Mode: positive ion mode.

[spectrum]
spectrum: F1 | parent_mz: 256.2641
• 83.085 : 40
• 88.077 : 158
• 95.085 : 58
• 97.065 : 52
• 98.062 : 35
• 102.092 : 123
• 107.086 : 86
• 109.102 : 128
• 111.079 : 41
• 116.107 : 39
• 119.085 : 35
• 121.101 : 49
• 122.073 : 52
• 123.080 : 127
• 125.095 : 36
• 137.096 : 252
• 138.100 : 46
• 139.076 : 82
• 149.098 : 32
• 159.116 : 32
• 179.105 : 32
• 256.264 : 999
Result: The ion is C16H34NO+. Observed at 471 s.

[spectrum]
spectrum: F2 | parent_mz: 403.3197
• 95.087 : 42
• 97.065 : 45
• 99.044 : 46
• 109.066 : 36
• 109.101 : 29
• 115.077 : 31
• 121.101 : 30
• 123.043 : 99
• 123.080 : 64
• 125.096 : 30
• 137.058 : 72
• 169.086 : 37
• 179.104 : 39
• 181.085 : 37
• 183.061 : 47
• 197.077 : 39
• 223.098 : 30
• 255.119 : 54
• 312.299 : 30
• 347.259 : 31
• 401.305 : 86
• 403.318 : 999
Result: Mass differences fit C4H8 to 347.259. By mass alone: 109.066 C7H9O+, 95.087 C7H11+. No confident formula. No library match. Observed at 485 s.

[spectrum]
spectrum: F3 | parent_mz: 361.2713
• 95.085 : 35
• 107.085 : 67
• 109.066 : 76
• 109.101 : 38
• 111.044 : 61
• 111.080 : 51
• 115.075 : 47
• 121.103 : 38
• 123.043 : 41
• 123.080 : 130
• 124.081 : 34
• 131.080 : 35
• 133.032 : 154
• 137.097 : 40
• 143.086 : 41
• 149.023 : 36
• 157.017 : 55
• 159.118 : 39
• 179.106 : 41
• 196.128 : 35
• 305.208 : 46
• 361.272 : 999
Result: The ion is C23H37O3+. May be an in-source fragment. Observed at 444 s.
Fragment ions: m/z 95.085 C7H11+ | m/z 107.085 C8H11+ | m/z 109.066 C7H9O+ | m/z 109.101 C8H13+ | m/z 111.044 C6H7O2+ | m/z 111.080 C7H11O+ | m/z 115.075 C6H11O2+ | m/z 143.086 C11H11+ | m/z 149.023 C8H5O3+ | m/z 159.118 C12H15+ | m/z 361.272 C23H37O3+ (precursor)

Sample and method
MS platform: maXis
Run details: run type: blank; method: C18 RP-UHPLC, positive ESI, Bruker maXis Impact HD
Dataset: feeding study
Tags: human, fecal, swab wash test
